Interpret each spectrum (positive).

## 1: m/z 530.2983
229.1558 100 <C11H21N2O3+>, 155.0825 60 <C7H11N2O2+>, 127.0878 33 <C6H11N2O+>, 230.1594 16, 120.0852 9, 284.1389 9 <C16H18N3O2+>, 116.0726 8, 399.1905 8 <C22H27N2O5+>, 217.1334 7 <C13H17N2O+>, 111.0786 6, 302.1512 6 <C16H20N3O3+>, 229.2021 6 <C11H25N4O+>, 117.0803 6, 300.0809 5
-> Tentative composition C27H40N5O6+. RT 4.0 min.
Ranked candidates for C27H39N5O6 [M+H]+: 14% CCC(C)C(NC(=O)C1CCCN1C(=O)C(Cc1ccccc1)NC(=O)C1CCCN1C(=O)CN)C(=O)O; 7% CC(C)CC(NC(=O)C1CCCN1C(=O)C(Cc1ccccc1)NC(=O)C1CCCN1C(=O)CN)C(=O)O; 3% CC=C(NC(=O)C(C)N)C(=O)NC(Cc1ccccc1)C(=O)N1CCCC1C(=O)NC(CC(C)C)C(=O)O (in silico); 76% other

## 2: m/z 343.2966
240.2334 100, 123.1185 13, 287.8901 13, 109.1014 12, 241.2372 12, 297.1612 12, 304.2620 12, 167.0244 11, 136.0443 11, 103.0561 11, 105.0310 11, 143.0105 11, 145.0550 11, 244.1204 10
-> Composition C19H39N2O3+; not identified further. Some main peaks are unassigned, so the spectrum may be mixed. RT 5.4 min.

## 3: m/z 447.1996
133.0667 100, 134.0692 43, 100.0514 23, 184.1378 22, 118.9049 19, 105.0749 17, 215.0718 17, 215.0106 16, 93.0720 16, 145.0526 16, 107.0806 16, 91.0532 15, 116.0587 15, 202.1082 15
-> Low-mass fragments fit 107.0806 C3H11N2O2+. RT 5.6 min.

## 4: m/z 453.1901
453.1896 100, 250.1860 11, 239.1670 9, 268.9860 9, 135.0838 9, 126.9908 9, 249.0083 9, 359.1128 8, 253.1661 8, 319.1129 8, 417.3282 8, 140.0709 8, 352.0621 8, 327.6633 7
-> Tentative composition C24H30NaO7+. Another ion of the same compound would help confirm this. RT 5.8 min.

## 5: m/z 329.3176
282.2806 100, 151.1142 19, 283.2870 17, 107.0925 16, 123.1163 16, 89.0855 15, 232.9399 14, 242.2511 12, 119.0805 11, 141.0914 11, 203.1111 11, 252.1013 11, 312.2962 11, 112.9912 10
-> Low-mass fragments fit 119.0805 C4H11N2O2+. Formula candidates: C19H41N2O2+ 0.09. RT 6.2 min.

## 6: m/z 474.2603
431.2185 100 <C19H37NaO7P+>, 311.2588 47 <C19H35O3+>, 195.0087 17, 432.2206 17, 474.2574 16 <precursor>, 120.9676 15 <C2H2O4P+>, 413.2052 12 <C19H35NaO6P+>, 351.2487 9 <C19H36NaO4+>, 433.2117 9, 123.1229 9, 195.0993 8 <C9H16NaO3+>, 317.0706 8, 234.1762 8, 176.9963 8
-> Tentatively the lipid LPE 16:1 (C21H42NO7P, [M+Na]+). RT 6.3 min.

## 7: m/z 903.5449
452.2784 100, 434.2659 26, 311.2592 26, 312.2593 20, 453.2785 20, 454.2764 13, 311.3644 11, 474.2563 11, 452.3450 10, 313.2584 9, 453.4939 9, 709.0246 8, 263.8821 8, 216.0619 8 <C5H15NO6P+>
-> Tentative composition C42H85N2O14P2+. This scan alone may not settle the call. RT 6.3 min.

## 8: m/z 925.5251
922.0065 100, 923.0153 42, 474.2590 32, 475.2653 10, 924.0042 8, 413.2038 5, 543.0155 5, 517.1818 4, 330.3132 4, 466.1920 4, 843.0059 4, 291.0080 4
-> Composition C42H84N2NaO14P2+; not identified further. Another ion of the same compound would help confirm this. Some main peaks are unassigned, so the spectrum may be mixed. RT 6.3 min.

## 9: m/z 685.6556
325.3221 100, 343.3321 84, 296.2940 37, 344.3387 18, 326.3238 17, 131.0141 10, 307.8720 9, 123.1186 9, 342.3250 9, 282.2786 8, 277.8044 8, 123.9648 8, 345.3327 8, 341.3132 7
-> Possibly a dimer of the ion at 343.3321. Formula candidates: C45H85N2O2+ 0.08. RT 6.6 min.

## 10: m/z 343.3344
296.2966 100 <C19H38NO+>, 297.3004 22, 326.3053 12 <C20H40NO2+>, 325.3221 7 <C20H41N2O+>, 136.9321 6, 88.0756 5 <C4H10NO+>, 298.3071 5, 308.2999 4
-> Tentative composition C20H43N2O2+. RT 6.6 min.

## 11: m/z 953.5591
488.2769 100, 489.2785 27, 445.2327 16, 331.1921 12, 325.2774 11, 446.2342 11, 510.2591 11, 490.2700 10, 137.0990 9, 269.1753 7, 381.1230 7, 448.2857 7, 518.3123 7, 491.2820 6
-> Tentative composition C44H88N2NaO14P2+. Another ion of the same compound would help confirm this. RT 6.6 min.

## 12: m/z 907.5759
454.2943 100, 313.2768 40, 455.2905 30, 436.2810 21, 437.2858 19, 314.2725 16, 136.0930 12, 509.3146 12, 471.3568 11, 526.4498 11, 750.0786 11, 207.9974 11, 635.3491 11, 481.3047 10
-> Tentative composition C42H89N2O14P2+. RT 6.7 min.

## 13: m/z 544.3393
485.2679 100 <C25H42O7P+>, 146.9830 41 <C4H4O4P+>, 486.2679 41, 339.2896 24 <C21H39O3+>, 104.1083 22 <C5H14NO+>, 176.9904 13, 544.3422 12 <precursor>, 153.1593 12, 203.0365 12, 110.0984 11, 371.2076 11, 321.2761 10, 97.1029 10, 199.1072 10
-> Likely the lipid LPC 20:4 (C28H50NO7P, [M+H]+). RT 6.9 min.

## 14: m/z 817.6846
184.0748 100, 185.0775 14, 86.0984 10, 465.2360 10, 675.6346 10, 262.8759 9, 104.1082 9 <C5H14NO+>, 633.5693 9, 114.1054 8, 130.0466 8, 207.9975 8, 111.1185 8, 281.1108 8, 399.1039 8
-> Tentative composition C46H94N2O7P+. This scan alone may not settle the call. RT 7.1 min.

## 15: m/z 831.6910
184.0755 100 <C12H10NO+>, 688.6266 24 <C44H82NO4+>, 831.6886 17 <precursor>, 690.6545 17 <C41H89NO4P+>, 185.0748 15, 227.1963 15, 159.0777 14 <C6H11N2O3+>, 252.2341 14 <C16H30NO+>, 393.2442 13, 341.3069 12, 575.5008 12, 687.6348 12, 814.6854 12, 186.0715 12
-> Tentative composition C47H96N2O7P+. RT 7.1 min.

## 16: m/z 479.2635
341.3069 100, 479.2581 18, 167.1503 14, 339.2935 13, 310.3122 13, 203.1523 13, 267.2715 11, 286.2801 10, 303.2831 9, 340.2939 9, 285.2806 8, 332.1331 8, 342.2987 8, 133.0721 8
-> Tentative composition C24H40NaO8+. The call may need more than this one scan. Some main peaks are unassigned, so the spectrum may be mixed. RT 7.2 min.

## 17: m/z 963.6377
482.3264 100, 341.3059 44, 483.3315 36, 464.3133 28, 342.3126 23, 421.2666 12, 465.3253 12, 639.8112 11, 403.3759 11 <C24H51O4+>, 526.2853 11, 184.0743 10, 235.0989 10, 421.2991 10, 671.1641 9
-> Tentative composition C46H97N2O14P2+. This scan alone may not settle the call. RT 7.4 min.

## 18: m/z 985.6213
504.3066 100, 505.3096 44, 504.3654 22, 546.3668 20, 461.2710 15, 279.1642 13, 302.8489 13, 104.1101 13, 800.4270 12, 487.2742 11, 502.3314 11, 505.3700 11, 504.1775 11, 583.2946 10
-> Likely the lipid LPE 18:0 (C23H48NO7P, [2M+Na]+). Another ion of the same compound would help confirm this. RT 7.4 min.

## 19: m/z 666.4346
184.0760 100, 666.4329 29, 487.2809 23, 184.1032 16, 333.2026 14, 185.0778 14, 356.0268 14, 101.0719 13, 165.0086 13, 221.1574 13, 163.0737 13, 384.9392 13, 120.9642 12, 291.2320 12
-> Tentative composition C33H65NO10P+. RT 7.4 min.

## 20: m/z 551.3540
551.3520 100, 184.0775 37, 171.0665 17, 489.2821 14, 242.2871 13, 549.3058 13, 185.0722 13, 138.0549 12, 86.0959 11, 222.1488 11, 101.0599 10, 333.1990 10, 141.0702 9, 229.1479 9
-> Low-mass fragments fit 141.0702 C11H9+, 86.0959 C5H12N+. Possible markers: 86.0959 (leucine or isoleucine immonium). RT 7.4 min.

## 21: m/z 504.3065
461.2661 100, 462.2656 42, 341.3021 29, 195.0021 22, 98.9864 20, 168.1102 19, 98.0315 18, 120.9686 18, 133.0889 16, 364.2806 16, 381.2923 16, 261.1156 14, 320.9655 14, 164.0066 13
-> Likely the lipid LPE 18:0 (C23H48NO7P, [M+Na]+). RT 7.4 min.

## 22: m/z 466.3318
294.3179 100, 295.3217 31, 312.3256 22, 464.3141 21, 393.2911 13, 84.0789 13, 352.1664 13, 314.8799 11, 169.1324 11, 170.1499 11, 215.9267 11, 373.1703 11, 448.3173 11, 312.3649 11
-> Tentative composition C23H49NO6P+. RT 7.6 min.

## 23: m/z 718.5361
184.0746 100, 576.5010 41 <C36H66NO4+>, 577.5200 39 <C37H69O4+>, 575.5128 38, 578.5182 22, 239.2348 20, 577.5690 20, 579.5269 16, 121.1021 14 <C9H13+>, 306.2766 13, 363.2914 13 <C23H39O3+>, 184.1038 11, 110.1045 10, 667.5286 10
-> Tentative composition C39H77NO8P+. Likely class: Glycerophospholipids. RT 8.0 min.

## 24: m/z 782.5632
184.0739 100 <C5H15NO4P+>, 599.5113 10, 597.4760 10, 723.4956 9 <C41H72O8P+>, 725.5527 9 <C42H78O7P+>, 721.4692 9, 782.5749 9 <precursor>, 169.0318 8, 226.9507 8, 185.0832 8, 519.2732 8, 357.1420 8, 183.8682 8, 576.5219 8
-> C44H81NO8P+; most likely C44H80NO8P as [M+H]+. No structure assigned. This scan alone may not settle the call. RT 8.1 min.

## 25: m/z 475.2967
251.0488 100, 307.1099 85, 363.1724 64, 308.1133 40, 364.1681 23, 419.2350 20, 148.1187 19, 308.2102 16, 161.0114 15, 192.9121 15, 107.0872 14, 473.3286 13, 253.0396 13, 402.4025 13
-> C28H44O4P+; most likely C28H43O4P as [M+H]+. No structure assigned. RT 8.1 min.

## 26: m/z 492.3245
363.1710 100 <C20H28O4P+>, 307.1117 64 <C16H20O4P+>, 308.1157 34, 364.1752 32, 110.1065 15, 175.0176 15, 100.8982 13, 252.0488 13, 207.0969 12, 255.2452 12, 363.1284 11, 388.3712 11, 203.1098 11, 164.9305 10
-> Tentative composition C28H47NO4P+. RT 8.2 min.
Ranked candidates for C28H43O4P [M+NH4]+: 10% CC(C)(C)CC(C)(C)c1ccc(OP(=O)(O)Oc2ccc(C(C)(C)CC(C)(C)C)cc2)cc1; 5% bis(4-tert-butylphenyl) 2-ethylhexyl phosphate, CCCCC(CC)COP(=O)(Oc1ccc(C(C)(C)C)cc1)Oc1ccc(C(C)(C)C)cc1; 85% other

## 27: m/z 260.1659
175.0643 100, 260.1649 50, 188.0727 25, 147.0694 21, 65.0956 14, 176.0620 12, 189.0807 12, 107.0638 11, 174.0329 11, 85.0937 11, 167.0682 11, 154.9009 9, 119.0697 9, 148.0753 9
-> [M+H]+ of C16H21NO2, probably 2-heptyl-3-hydroxy-4(1H)-Quinolone, CCCCCCCc1nc2ccccc2c(O)c1O. RT 8.2 min.

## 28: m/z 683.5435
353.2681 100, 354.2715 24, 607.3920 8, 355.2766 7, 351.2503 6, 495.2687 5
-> Composition C38H76NaO8+; not identified further. This scan alone may not settle the call. RT 8.4 min.

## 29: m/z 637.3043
581.2418 100 <C19H38N6NaO13+>, 337.0247 57, 582.2474 53, 525.1801 44 <C15H30N6NaO13+>, 337.0711 27, 393.0831 20, 239.0419 18, 175.1542 17 <C7H19N4O+>, 264.2695 16 <C18H34N+>, 469.1797 16, 572.2429 15, 447.2925 15, 165.0698 14 <C13H9+>, 184.0819 14
-> Tentative composition C23H46N6NaO13+. This scan alone may not settle the call. RT 8.7 min.

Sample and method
Species named by the depositors: Homo sapiens
Instrument: maXis
Preparation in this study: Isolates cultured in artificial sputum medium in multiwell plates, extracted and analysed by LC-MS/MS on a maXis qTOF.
Medium: artificial sputum medium
Material: culture
Dataset: CF Strains ASM Media
Accession: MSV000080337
